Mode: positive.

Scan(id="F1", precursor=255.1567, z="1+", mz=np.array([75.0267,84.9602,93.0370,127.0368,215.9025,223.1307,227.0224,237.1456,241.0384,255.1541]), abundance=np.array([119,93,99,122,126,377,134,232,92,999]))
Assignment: Mass differences fit CH4O to 223.1307. It comes off at 375 s. CE 40.

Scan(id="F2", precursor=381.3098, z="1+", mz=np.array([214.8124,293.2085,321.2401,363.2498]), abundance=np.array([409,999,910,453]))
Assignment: The ion is C22H41N2O3+. This scan alone may not settle the call. The spectrum may be mixed. It comes off at 375 s. CE 40.

Scan(id="F3", precursor=381.2609, z="1+", mz=np.array([214.8218,293.2091,321.2396,381.2605]), abundance=np.array([7,15,14,999]), assignment=["","C16H30NaO3+","C18H34NaO3+","C20H38NaO5+ (precursor)"])
Assignment: Tentative composition C20H38NaO5+. It comes off at 375 s. CE 40.

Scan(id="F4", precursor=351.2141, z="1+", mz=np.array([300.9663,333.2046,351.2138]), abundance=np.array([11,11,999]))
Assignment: C18H32NaO5+; most likely C18H32O5 as [M+Na]+. No structure assigned. It comes off at 375 s. CE 40.

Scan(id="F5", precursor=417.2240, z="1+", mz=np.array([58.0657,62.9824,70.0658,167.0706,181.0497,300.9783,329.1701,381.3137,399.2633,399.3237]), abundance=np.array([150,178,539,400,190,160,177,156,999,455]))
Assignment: Small ions: 70.0658 C4H8N+, 58.0657 C3H8N+. Often a marker: 70.0658 (proline immonium); isomers are possible. The spectrum may be mixed. It comes off at 375 s. CE 40.

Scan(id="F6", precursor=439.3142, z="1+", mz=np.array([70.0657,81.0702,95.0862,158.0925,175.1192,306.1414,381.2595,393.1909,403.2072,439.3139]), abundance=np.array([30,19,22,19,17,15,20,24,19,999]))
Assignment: Small ions: 158.0925 C6H12N3O2+, 95.0862 C7H11+, 81.0702 C6H9+, 70.0657 C4H8N+. Often a marker: 70.0657 (proline immonium); isomers are possible. The spectrum may be mixed. It comes off at 375 s. CE 40.

Scan(id="F7", precursor=277.1410, z="1+", mz=np.array([79.0548,81.0705,84.9603,93.0704,95.0861,107.0860,121.1013,135.1168,259.1307,277.1417]), abundance=np.array([72,123,87,145,84,105,83,80,117,999]), assignment=["C6H7+","C6H9+","","C7H9+","C7H11+","C8H11+","C9H13+","C10H15+","C14H20NaO3+","C14H22NaO4+ (precursor)"])
Assignment: C14H22NaO4+; most likely C14H22O4 as [M+Na]+. No structure assigned. The spectrum may be mixed. It comes off at 375 s. CE 40.

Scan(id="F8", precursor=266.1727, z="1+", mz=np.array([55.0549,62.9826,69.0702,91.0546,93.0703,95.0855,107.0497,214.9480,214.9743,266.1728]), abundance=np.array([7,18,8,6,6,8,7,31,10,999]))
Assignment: The ion is C13H25NNaO3+. This ion alone may not settle the call. It comes off at 376 s. CE 40.

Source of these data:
Organism or sample type: Triticum aestivum
Instrument: Thermo Q Exactive HF-X Orbitrap
Strain: Zhoumai 22
Method: positive polarity, C18
Material: grain
Extract: 80% methanol
Sample metadata: cultivar: ZM22; sample source: wheat grains
Title: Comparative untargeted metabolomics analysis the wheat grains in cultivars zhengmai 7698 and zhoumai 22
